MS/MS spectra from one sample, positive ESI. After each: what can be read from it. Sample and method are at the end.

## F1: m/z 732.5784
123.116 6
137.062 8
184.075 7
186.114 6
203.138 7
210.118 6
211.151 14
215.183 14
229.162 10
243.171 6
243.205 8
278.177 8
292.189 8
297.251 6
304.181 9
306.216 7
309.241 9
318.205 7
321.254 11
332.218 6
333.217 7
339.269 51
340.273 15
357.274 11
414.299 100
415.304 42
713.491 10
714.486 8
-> By mass alone: 123.116 C9H15+. No confident formula. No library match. Observed at 14.0 min.

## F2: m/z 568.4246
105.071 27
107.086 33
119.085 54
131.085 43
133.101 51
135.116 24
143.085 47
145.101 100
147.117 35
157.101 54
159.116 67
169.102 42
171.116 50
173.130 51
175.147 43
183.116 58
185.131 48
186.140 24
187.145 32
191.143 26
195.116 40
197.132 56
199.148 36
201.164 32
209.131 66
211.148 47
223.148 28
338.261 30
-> By mass alone: 171.116 C13H15+, 159.116 C12H15+, 157.101 C12H13+, 147.117 C11H15+, 145.101 C11H13+, 143.085 C11H11+, 133.101 C10H13+, 131.085 C10H11+, 119.085 C9H11+, 107.086 C8H11+. No confident formula. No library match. Observed at 14.4 min.

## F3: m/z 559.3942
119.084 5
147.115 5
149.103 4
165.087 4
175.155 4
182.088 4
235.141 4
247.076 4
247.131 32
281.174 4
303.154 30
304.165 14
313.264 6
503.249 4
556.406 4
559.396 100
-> Ion formula probably C32H56NaO6+. Observed at 14.3 min.

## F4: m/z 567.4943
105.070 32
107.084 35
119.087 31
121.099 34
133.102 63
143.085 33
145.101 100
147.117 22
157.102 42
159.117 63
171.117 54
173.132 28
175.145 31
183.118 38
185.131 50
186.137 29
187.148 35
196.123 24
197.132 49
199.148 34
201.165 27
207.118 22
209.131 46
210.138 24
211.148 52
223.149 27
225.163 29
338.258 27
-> By mass alone: 173.132 C13H17+, 171.117 C13H15+, 159.117 C12H15+, 147.117 C11H15+, 145.101 C11H13+, 143.085 C11H11+, 133.102 C10H13+, 105.070 C8H9+. No confident formula. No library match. Observed at 14.5 min.

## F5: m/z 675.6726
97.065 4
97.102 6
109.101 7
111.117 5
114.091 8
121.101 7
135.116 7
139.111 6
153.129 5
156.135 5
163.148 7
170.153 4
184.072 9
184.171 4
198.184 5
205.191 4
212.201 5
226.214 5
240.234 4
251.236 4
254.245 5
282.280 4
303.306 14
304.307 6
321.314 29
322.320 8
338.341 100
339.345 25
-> Tentatively the lipid FA 22:1 amide (C22H43NO, [2M+H]+). Another ion of the same compound would help confirm this. Estimated probability 0.53. Observed at 13.9 min.
Peak assignments: 109.101 = C8H13+; 111.117 = C8H15+; 114.091 = C6H12NO+; 121.101 = C9H13+; 135.116 = C10H15+; 139.111 = C9H15O+; 163.148 = C12H19+; 212.201 = C13H26NO+; 321.314 = C22H41O+; 338.341 = C22H44NO+

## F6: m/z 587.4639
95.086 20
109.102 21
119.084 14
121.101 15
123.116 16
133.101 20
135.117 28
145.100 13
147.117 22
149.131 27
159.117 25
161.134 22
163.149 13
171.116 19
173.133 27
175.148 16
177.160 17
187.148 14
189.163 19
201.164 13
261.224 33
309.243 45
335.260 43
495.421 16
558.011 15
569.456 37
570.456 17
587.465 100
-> Ion formula probably C37H63O5+. Observed at 14.1 min.
Peak assignments: 95.086 = C7H11+; 109.102 = C8H13+; 121.101 = C9H13+; 133.101 = C10H13+; 135.117 = C10H15+; 147.117 = C11H15+; 149.131 = C11H17+; 159.117 = C12H15+; 163.149 = C12H19+; 171.116 = C13H15+; 173.133 = C13H17+; 175.148 = C13H19+; 187.148 = C14H19+; 189.163 = C14H21+; 201.164 = C15H21+; 309.243 = C19H33O3+; 495.421 = C34H55O2+; 569.456 = C37H61O4+; 587.465 = precursor

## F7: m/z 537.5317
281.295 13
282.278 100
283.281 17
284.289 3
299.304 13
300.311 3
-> Tentatively N-[2-(hexadecanoylamino)ethyl]hexadecanamide, CCCCCCCCCCCCCCCC(=O)NCCNC(=O)CCCCCCCCCCCCCCC or a related isomer (C34H68N2O2, [M+H]+). Class: Fatty Acyls. Estimated probability 0.51. Observed at 14.5 min.
Ranked candidates for C34H68N2O2 [M+H]+: N-[2-(hexadecanoylamino)ethyl]hexadecanamide, CCCCCCCCCCCCCCCC(=O)NCCNC(=O)CCCCCCCCCCCCCCC, p=40%; not listed, p=60%
Peak assignments: 281.295 = C18H37N2+; 282.278 = C18H36NO+; 299.304 = C18H39N2O+

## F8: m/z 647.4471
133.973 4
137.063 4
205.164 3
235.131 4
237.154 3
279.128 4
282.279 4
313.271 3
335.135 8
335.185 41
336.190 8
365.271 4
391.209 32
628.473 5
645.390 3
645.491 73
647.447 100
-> Ion formula probably C36H64NaO8+. A better scan would help confirm this. Observed at 13.9 min.

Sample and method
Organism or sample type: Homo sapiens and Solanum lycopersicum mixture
MS platform: maXis
Study design: Benchmark dataset of defined mixtures of four extracts (NIST human serum, two human fecal samples, tomato seedling) at different ratios, run in triplicate. Three chromatographic conditions were run on a qTOF to test ordination methods.
Sample: material: mixture of human serum (NIST SRM 1950), human fecal extracts and tomato seedling extract; extract: 70/30 methanol/water, SPE Oasis HLB; serum percent: 0
Data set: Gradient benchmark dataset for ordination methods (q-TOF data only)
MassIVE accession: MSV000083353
